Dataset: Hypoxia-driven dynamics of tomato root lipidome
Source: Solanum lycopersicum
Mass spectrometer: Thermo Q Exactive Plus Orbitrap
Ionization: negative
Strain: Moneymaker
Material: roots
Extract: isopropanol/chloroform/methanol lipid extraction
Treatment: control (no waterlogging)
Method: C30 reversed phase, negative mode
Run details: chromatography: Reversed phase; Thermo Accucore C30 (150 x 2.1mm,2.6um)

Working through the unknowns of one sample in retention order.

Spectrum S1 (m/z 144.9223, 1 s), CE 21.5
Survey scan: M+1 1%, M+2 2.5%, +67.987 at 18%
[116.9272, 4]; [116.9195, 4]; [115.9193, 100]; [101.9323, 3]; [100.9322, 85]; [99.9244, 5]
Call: Likely inorganic or metal-containing ion.

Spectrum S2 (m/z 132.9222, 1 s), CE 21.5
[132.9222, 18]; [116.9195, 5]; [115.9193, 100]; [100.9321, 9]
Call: Likely inorganic or metal-containing ion. This scan alone may not settle the call.

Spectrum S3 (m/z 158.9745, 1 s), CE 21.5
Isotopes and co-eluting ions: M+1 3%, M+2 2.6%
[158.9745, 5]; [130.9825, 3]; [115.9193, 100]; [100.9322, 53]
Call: Likely inorganic or metal-containing ion.

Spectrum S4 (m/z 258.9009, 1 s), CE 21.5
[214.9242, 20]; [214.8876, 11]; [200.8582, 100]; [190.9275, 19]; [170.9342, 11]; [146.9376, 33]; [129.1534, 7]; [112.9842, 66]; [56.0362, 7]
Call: Likely inorganic or metal-containing ion.

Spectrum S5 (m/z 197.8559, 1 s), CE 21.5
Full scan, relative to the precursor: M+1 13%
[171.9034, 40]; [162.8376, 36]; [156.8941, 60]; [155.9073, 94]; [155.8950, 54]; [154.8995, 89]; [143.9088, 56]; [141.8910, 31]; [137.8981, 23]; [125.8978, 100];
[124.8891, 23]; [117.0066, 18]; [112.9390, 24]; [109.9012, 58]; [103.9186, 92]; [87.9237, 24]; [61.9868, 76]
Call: Likely inorganic or metal-containing ion.

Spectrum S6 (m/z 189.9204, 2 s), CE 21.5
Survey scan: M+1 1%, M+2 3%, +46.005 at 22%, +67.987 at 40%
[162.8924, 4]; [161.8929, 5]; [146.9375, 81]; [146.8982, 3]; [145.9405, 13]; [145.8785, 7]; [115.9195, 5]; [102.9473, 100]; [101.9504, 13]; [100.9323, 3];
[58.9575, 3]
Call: Likely inorganic or metal-containing ion.

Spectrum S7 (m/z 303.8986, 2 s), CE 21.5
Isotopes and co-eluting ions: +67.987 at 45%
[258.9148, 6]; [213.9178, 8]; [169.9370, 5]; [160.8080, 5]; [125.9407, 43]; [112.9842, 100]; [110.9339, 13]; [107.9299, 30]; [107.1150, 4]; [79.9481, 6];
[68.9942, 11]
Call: Likely inorganic or metal-containing ion.

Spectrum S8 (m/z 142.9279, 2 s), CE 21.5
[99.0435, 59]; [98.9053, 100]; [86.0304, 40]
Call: Likely inorganic or metal-containing ion. This scan alone may not settle the call. The spectrum may be mixed.

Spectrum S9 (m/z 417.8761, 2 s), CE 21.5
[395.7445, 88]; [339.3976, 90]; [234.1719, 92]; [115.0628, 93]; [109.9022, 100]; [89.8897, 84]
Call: Likely inorganic or metal-containing ion. This scan alone may not settle the call.

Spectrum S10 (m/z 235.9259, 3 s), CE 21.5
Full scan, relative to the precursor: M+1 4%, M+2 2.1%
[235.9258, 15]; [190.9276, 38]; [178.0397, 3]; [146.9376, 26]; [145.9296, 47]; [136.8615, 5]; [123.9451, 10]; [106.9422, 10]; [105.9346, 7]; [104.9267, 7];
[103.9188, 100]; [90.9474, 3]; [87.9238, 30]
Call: Likely inorganic or metal-containing ion.

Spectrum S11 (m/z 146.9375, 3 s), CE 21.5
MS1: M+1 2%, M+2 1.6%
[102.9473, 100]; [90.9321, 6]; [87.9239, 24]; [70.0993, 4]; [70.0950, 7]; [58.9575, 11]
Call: Likely inorganic or metal-containing ion.

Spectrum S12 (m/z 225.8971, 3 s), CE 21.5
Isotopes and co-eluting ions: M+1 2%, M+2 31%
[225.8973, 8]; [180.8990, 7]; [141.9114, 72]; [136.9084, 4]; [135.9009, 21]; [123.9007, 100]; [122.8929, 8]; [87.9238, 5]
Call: Likely inorganic or metal-containing ion.

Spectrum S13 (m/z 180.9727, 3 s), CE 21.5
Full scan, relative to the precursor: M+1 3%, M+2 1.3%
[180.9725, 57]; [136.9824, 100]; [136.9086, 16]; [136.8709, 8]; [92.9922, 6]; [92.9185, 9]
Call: Likely inorganic or metal-containing ion.

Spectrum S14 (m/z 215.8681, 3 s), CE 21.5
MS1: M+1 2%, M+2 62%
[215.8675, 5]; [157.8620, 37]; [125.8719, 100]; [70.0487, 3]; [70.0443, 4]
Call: Likely inorganic or metal-containing ion.

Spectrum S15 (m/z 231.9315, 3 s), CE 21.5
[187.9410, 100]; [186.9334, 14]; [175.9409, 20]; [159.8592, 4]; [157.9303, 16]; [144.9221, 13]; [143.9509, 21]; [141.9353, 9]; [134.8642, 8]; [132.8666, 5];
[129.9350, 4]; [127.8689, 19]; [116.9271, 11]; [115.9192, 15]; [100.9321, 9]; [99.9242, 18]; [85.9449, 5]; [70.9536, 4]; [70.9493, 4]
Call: Likely inorganic or metal-containing ion.
